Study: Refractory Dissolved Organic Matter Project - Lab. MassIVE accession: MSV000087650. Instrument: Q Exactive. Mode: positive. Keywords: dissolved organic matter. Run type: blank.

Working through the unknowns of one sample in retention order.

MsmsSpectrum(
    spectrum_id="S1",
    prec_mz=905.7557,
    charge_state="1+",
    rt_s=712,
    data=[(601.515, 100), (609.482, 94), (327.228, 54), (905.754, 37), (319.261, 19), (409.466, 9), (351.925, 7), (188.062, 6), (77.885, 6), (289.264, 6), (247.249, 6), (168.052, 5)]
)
Ion formula probably C57H102NaO6+.
Fragment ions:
905.754 = C57H102NaO6+ (precursor)
327.228 = C20H32NaO2+
319.261 = C21H35O2+

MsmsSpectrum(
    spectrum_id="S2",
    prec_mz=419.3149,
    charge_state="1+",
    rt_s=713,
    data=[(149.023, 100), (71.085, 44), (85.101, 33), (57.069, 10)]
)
Tentative formulas, best first: C26H43O4+ (68% of fragment height). The first would be C26H42O4 as [M+H]+. If C26H43O4+: main product ions: 149.023 C8H5O3+, 85.101 C6H13+, 71.085 C5H11+, 57.069 C4H9+. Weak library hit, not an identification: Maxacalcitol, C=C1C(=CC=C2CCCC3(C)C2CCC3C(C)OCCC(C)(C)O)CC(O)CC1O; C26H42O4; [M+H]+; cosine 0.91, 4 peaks. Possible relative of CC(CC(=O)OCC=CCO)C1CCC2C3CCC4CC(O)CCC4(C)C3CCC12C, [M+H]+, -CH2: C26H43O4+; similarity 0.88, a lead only.

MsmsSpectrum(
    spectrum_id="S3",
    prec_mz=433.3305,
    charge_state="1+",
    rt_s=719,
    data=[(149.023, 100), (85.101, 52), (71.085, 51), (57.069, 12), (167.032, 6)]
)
Ion C27H45O4+, likely [M+H]+ of C27H44O4; structure open. Class: Benzene and substituted derivatives.
Fragment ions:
167.032 = C8H7O4+
149.023 = C8H5O3+
85.101 = C6H13+
71.085 = C5H11+
57.069 = C4H9+
Possible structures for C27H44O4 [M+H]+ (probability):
0.14 CC(C)CCCCCCCOC(=O)c1ccccc1C(=O)OCCCCCCC(C)C
0.09 2-O-decyl 1-O-nonyl benzene-1,2-dicarboxylate, CCCCCCCCCCOC(=O)c1ccccc1C(=O)OCCCCCCCCC
0.77 not listed
